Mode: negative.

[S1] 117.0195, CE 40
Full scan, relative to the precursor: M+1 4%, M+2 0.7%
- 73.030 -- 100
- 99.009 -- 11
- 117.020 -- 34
[M-H]- of C4H6O4, probably Succinic acid, O=C(O)CCC(=O)O. Retention time: 7.7 min.
Structure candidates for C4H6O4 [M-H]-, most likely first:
Succinic acid, O=C(O)CCC(=O)O 0.82
other 0.18
Fragment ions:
m/z 117.020 C4H5O4- (precursor)
m/z 99.009 C4H3O3- (H2O lost)
m/z 73.030 C3H5O2- (CO2 lost)

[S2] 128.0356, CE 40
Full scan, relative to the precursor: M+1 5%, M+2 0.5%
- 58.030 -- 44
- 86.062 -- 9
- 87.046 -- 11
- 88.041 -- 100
Ion formula probably C5H6NO3-. Retention time: 8.1 min.
Fragment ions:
m/z 58.030 C2H4NO- (C3H2O2 lost)

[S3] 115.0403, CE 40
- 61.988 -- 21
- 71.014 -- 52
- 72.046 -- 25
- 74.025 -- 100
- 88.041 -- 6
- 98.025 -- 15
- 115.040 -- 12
The ion is C5H7O3-. This scan alone may not settle the call. Some main peaks are unassigned, so the spectrum may be mixed. The spectrum may be mixed. Retention time: 7.7 min.

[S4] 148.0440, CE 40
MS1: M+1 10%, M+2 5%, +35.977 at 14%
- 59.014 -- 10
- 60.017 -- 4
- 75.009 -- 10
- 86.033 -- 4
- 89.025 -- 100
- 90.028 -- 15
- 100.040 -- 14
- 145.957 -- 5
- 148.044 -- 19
The ion is C5H10NO2S-. This scan alone may not settle the call. Some main peaks are unassigned, so the spectrum may be mixed. Retention time: 8.0 min.

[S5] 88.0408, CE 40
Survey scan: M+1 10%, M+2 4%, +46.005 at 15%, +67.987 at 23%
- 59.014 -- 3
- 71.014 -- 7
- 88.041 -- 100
[M-H]- of C3H7NO2; a weak lead is Alanine, CC(N)C(=O)O or something close to it. Likely class: Carboxylic acids and derivatives. Retention time: 8.1 min.
Structure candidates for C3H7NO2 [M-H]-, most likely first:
Alanine, CC(N)C(=O)O 0.21
beta-Alanine, NCCC(=O)O 0.06
other 0.73
Fragment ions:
m/z 88.041 C3H6NO2- (precursor)
m/z 71.014 C3H3O2- (NH3 lost)
m/z 59.014 C2H3O2- (CH3N lost)

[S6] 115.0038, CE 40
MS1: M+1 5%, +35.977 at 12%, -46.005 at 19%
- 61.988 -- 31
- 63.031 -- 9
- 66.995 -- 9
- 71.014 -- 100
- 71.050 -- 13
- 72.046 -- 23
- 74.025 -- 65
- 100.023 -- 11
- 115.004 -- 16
The ion is C4H3O4-. Retention time: 7.7 min.

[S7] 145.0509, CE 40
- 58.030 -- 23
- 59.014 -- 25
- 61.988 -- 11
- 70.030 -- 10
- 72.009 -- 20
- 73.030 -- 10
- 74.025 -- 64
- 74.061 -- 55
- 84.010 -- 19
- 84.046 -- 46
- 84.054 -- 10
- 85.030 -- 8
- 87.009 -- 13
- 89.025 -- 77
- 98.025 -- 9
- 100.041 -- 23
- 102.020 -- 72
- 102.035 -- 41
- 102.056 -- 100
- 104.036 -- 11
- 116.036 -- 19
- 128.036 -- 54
The ion is C6H9O4-. Some main peaks are unassigned, so the spectrum may be mixed. The spectrum may be mixed. Retention time: 8.2 min.

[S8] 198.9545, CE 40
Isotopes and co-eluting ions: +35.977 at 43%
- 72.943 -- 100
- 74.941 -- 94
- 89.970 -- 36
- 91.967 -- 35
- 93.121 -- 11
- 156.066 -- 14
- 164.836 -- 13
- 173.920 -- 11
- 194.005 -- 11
Likely inorganic or metal-containing ion. Retention time: 7.7 min.

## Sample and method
Source: Mus musculus
Mass spectrometer: Thermo Q Exactive Plus Orbitrap
Material: bone marrow-derived macrophages
Genotype: wild type
Time: 16 hours
Dose: 20 ng/mL
Treatment: IL-4
Sample: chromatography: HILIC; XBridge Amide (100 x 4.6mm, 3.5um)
Project: Apolipoprotein E suppresses hyperlipidemia-driven hematopoiesis & inflammation by controlling mitochondrial metabolism
